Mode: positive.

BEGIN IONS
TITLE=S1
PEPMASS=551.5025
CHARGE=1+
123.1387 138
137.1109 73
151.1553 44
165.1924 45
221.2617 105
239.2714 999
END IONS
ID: Composition C35H67O4+; not identified further. This scan alone may not settle the call. tR 2878 s.

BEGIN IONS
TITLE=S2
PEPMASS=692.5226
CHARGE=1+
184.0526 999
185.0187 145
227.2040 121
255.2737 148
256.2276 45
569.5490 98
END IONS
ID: Ion formula probably C37H75NO8P+. tR 2876 s.
Annotated peaks: m/z 256.2276 C15H30NO2+; m/z 569.5490 C36H73O4+

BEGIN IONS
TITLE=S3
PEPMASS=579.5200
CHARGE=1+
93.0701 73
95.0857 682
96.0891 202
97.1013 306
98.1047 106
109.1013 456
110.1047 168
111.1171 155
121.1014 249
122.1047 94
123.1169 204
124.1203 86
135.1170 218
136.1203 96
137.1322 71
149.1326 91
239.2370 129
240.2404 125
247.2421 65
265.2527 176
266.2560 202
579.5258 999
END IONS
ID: Low-mass fragments fit 149.1326 C11H17+, 135.1170 C10H15+, 123.1169 C9H15+, 121.1014 C9H13+, 111.1171 C8H15+, 109.1013 C8H13+, 97.1013 C7H13+, 95.0857 C7H11+, 93.0701 C7H9+. No confident formula. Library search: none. tR 2873 s.

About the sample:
Organism or sample type: Mus musculus; MERS coronavirus
Mass spectrometer: LTQ Orbitrap Velos
Method: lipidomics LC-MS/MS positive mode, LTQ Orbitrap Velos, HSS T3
Treatment: icMERS-CoV MA1 infection, 5x10^4 pfu
Time: day 2
Dose: 5x10^4 pfu
Strain: C57BL/6J-hDPP4
Material: lung
Project: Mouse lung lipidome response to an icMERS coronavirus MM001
